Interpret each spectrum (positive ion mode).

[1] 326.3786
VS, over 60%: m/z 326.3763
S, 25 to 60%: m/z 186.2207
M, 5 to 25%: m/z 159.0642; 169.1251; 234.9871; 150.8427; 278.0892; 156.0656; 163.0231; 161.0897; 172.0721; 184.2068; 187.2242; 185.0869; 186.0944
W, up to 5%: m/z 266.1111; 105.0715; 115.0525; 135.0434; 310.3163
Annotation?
[M]+ of C22H48N: Didecyl-dimethylammonium, CCCCCCCCCC[N+](C)(C)CCCCCCCCCC, or an isomer much like it. RT = 470 s

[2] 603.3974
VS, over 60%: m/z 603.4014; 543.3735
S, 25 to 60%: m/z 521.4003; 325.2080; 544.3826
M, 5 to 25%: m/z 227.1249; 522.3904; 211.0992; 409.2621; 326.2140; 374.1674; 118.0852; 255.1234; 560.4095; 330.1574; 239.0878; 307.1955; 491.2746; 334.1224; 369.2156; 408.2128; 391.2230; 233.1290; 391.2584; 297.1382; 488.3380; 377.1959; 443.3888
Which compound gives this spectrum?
Mass differences fit C2H4O2 to 543.3735. By mass alone: 118.0852 C5H12NO2+. No formula scored well. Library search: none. RT = 533 s

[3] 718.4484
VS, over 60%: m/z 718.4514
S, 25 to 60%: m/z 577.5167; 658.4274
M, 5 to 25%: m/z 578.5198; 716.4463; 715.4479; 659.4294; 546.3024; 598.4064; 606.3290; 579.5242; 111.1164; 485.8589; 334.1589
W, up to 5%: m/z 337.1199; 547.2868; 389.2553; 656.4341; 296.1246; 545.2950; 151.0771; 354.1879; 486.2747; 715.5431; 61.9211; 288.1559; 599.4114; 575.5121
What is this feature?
Mass differences fit C2H4O2 to 658.4274. By mass alone: 111.1164 C8H15+. No formula scored well. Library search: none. RT = 541 s

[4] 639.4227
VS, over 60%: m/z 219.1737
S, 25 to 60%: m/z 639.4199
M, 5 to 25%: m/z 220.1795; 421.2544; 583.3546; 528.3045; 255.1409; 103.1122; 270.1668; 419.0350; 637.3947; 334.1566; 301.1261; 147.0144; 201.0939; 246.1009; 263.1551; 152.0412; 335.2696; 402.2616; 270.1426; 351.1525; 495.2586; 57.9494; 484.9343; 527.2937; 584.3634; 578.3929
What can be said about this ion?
Mass differences fit C4H8 to 583.3546. By mass alone: 103.1122 C6H15O+. No formula scored well. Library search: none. RT = 514 s

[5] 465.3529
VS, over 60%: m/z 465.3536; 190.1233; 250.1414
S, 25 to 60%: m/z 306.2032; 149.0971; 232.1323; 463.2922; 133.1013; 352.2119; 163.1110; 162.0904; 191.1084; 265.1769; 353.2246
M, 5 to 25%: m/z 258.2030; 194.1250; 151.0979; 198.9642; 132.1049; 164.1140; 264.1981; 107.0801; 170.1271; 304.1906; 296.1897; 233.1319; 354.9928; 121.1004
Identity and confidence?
By mass alone: 133.1013 C10H13+, 107.0801 C3H11N2O2+. No formula scored well. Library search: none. RT = 543 s

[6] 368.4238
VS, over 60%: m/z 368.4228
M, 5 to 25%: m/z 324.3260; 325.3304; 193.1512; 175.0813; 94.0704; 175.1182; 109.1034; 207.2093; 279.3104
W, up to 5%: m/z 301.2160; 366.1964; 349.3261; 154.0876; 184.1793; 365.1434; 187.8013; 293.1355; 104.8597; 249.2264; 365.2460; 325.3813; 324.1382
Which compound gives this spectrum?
Best ion formula, uncertain: C25H54N+. A better scan would help confirm this. RT = 542 s

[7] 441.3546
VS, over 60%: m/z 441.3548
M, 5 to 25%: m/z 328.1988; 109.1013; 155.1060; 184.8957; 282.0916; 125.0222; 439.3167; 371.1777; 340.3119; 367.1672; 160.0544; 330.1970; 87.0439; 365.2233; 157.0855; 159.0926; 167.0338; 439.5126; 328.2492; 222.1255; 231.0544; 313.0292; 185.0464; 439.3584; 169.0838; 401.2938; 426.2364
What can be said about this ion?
By mass alone: 109.1013 C8H13+, 87.0439 C4H7O2+. No formula scored well. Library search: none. RT = 560 s

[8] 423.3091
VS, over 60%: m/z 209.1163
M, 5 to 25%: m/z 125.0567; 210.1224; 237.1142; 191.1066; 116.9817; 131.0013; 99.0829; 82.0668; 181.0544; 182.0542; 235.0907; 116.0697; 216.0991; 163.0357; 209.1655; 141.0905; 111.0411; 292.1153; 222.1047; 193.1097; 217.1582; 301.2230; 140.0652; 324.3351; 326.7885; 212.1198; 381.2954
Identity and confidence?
Best ion formula, uncertain: C25H43O5+. A better scan would help confirm this. RT = 542 s

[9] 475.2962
VS, over 60%: m/z 307.1073 [C16H20O4P+]; 363.1739 [C20H28O4P+]; 251.0469
S, 25 to 60%: m/z 364.1699; 252.0468
M, 5 to 25%: m/z 308.1112; 163.0770; 306.8765; 167.0709; 473.3203; 46.0129; 91.0525; 93.0819; 365.1638; 164.0781; 242.0977; 110.1357; 147.1158 [C11H15+]; 149.0389; 207.9940; 321.1459; 350.3039; 364.2247; 434.1609; 365.2003; 292.0338; 339.8829; 264.7702
What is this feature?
Best ion formula, uncertain: C28H44O4P+. Class: Organic phosphoric acids and derivatives. RT = 509 s.
Possible structures for C28H43O4P [M+H]+ (probability): CC(C)(C)CC(C)(C)c1ccc(OP(=O)(O)Oc2ccc(C(C)(C)CC(C)(C)C)cc2)cc1 (0.18); bis(4-tert-butylphenyl) 2-ethylhexyl phosphate, CCCCC(CC)COP(=O)(Oc1ccc(C(C)(C)C)cc1)Oc1ccc(C(C)(C)C)cc1 (0.13); bis(2,4-ditert-butylphenyl) hydrogen phosphate, CC(C)(C)c1ccc(OP(=O)(O)Oc2ccc(C(C)(C)C)cc2C(C)(C)C)c(C(C)(C)C)c1 (0.06); 2-hexyldecyl diphenyl phosphate, CCCCCCCCC(CCCCCC)COP(=O)(Oc1ccccc1)Oc1ccccc1 (0.03); not listed (0.60)

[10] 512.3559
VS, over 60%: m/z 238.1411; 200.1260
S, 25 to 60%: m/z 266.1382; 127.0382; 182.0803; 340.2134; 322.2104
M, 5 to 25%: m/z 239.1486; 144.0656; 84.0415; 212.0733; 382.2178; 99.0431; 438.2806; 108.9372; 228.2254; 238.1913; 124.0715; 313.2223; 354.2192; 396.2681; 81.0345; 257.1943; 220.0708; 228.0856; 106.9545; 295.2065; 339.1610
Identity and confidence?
By mass alone: 144.0656 C6H10NO3+, 81.0345 C5H5O+. No formula scored well. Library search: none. RT = 514 s

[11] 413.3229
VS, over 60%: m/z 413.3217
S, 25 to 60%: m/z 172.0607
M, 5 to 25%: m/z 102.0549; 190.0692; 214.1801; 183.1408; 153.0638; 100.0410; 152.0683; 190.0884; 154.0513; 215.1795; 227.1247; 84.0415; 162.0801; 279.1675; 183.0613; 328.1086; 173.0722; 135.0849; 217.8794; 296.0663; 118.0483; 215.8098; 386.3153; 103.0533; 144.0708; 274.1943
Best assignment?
By mass alone: 118.0483 C4H8NO3+, 102.0549 C4H8NO2+. No formula scored well. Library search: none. RT = 519 s

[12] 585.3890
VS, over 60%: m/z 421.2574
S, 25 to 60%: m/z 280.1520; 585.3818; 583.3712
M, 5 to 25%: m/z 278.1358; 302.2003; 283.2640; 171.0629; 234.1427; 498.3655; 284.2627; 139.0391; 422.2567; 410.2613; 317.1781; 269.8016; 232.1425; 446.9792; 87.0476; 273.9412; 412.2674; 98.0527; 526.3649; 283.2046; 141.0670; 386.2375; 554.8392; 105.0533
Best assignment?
By mass alone: 105.0533 C4H9O3+. No formula scored well. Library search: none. RT = 533 s

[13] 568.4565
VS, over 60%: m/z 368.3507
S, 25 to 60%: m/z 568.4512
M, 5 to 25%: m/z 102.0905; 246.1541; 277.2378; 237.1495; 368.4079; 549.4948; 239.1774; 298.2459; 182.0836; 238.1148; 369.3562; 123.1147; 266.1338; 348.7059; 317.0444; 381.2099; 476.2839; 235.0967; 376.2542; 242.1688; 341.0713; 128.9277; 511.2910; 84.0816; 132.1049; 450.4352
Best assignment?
Best ion formula, uncertain: C33H62NO6+. A better scan would help confirm this. RT = 509 s

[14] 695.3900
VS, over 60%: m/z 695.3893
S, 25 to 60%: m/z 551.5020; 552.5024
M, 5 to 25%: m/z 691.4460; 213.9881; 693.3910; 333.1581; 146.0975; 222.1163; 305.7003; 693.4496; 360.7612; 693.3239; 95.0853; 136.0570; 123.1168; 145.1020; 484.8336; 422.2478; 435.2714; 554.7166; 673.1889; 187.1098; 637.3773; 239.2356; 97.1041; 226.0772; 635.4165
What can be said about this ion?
By mass alone: 123.1168 C9H15+, 95.0853 C7H11+. No formula scored well. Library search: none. RT = 514 s

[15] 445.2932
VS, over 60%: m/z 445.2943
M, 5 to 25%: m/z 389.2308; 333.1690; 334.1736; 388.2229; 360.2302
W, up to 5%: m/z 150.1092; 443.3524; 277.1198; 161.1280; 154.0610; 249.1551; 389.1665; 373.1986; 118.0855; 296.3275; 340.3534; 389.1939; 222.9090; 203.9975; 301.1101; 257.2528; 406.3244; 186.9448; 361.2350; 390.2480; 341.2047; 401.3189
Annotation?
Best ion formula, uncertain: C25H42NaO5+. This ion alone may not settle the call. RT = 539 s

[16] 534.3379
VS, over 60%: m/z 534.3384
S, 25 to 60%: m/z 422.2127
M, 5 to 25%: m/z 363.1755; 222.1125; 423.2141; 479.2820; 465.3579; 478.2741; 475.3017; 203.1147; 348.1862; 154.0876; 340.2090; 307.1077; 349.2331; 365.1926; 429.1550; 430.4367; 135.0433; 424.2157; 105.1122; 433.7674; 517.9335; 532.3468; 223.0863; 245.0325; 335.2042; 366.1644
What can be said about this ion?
Mass differences fit C4H8 to 478.2741. By mass alone: 105.1122 C3H13N4+. No formula scored well. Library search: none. RT = 512 s

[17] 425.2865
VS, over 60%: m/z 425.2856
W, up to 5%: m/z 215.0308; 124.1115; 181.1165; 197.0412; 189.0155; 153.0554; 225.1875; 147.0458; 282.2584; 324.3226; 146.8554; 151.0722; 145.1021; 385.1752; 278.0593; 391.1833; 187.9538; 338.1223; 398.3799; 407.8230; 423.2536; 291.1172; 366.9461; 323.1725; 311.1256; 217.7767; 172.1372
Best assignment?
Best ion formula, uncertain: C22H42NaO6+. This ion alone may not settle the call. RT = 516 s

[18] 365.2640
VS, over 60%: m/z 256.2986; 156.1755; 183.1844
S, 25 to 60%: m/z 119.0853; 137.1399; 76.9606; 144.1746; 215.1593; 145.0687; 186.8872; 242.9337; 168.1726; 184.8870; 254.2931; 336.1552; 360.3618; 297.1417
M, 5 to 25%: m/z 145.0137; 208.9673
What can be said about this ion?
By mass alone: 156.1755 C10H22N+, 145.0137 C5H5O5+, 144.1746 C9H22N+, 119.0853 C9H11+. No formula scored well. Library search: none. RT = 498 s

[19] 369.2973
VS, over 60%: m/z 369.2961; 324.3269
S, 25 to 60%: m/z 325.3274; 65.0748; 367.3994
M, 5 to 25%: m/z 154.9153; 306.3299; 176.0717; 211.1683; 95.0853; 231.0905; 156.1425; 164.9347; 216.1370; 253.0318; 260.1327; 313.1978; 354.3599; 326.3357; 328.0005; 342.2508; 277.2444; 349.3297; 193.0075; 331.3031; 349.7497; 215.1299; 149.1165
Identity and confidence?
By mass alone: 149.1165 C7H17O3+, 95.0853 C7H11+. No formula scored well. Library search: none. RT = 518 s

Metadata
Species: Pseudomonas aeruginosa
Acquired on: maXis
Preparation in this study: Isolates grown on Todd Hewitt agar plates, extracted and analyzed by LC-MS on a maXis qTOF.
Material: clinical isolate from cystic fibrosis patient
Medium: Todd Hewitt agar
Title: CF Strains Todd Hewitt Agar
Accession: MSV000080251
